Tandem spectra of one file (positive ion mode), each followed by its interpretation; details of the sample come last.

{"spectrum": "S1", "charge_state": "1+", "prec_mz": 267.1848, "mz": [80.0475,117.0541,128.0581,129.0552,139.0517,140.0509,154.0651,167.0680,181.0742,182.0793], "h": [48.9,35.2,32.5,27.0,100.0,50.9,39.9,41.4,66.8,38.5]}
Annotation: Likely calcium adduct ion: CaC14H29NO+. (p = 0.55). Elutes at 105 s.

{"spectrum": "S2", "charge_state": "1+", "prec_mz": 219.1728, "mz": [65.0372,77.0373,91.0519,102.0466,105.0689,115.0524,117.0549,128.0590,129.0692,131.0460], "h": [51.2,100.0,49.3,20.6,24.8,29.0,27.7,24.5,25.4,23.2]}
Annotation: Composition C15H23O+; not identified further. This scan alone may not settle the call. Some main peaks are unassigned, so the spectrum may be mixed. Elutes at 106 s.

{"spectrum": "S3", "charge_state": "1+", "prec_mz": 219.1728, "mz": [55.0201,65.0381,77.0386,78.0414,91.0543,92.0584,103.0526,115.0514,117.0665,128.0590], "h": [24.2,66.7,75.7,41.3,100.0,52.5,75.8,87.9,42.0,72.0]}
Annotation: By mass alone: 91.0543 C7H7+, 77.0386 C6H5+. No confident formula. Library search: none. Elutes at 104 s.

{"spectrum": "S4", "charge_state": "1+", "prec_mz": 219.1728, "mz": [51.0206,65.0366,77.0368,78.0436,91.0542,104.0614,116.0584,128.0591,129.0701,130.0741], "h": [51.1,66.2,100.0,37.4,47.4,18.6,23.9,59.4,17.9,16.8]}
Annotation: Composition C15H23O+; not identified further. This scan alone may not settle the call. Some main peaks are unassigned, so the spectrum may be mixed. Elutes at 105 s.

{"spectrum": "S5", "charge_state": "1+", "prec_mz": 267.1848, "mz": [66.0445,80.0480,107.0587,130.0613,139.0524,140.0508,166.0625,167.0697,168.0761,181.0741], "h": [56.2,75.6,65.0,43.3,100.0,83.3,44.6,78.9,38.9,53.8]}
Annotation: Composition C18H23N2+; not identified further. This scan alone may not settle the call. Elutes at 106 s.

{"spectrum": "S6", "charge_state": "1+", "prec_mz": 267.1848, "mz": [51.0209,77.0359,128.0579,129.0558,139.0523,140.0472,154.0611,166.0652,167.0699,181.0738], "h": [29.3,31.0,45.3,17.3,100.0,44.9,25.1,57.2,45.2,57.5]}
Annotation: Likely calcium adduct ion: CaC14H29NO+. (p = 0.55). Elutes at 103 s.

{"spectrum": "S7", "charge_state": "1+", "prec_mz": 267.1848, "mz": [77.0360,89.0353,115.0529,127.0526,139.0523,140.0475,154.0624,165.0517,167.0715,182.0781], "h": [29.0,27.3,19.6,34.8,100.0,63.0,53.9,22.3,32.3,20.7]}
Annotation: Likely calcium adduct ion: CaC14H29NO+. (p = 0.55). Elutes at 104 s.

{"spectrum": "S8", "charge_state": "1+", "prec_mz": 269.1995, "mz": [66.0458,77.0375,80.0490,93.0558,107.0604,139.0521,140.0482,166.0632,167.0695,168.0755], "h": [10.2,7.8,100.0,16.4,77.8,7.0,7.5,9.3,16.7,8.1], "label": ["","C6H5+ phenyl","C5H6N+","","C6H7N2+","","C10H6N+","","",""]}
Annotation: Likely 6PPD, CC(C)CC(C)Nc1ccc(Nc2ccccc2)cc1 (C18H24N2, [M+H]+). Likely class: Organonitrogen compounds. (p = 0.88). Elutes at 108 s.
Candidates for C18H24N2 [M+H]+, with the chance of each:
- 6PPD, CC(C)CC(C)Nc1ccc(Nc2ccccc2)cc1: 0.88
- 4-N-hexan-2-yl-1-N-phenylbenzene-1,4-diamine, CCCCC(C)Nc1ccc(Nc2ccccc2)cc1: 0.04
- something else: 0.08

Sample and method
Source: Antarctic bacteria
Mass spectrometer: Agilent QTOF
Title: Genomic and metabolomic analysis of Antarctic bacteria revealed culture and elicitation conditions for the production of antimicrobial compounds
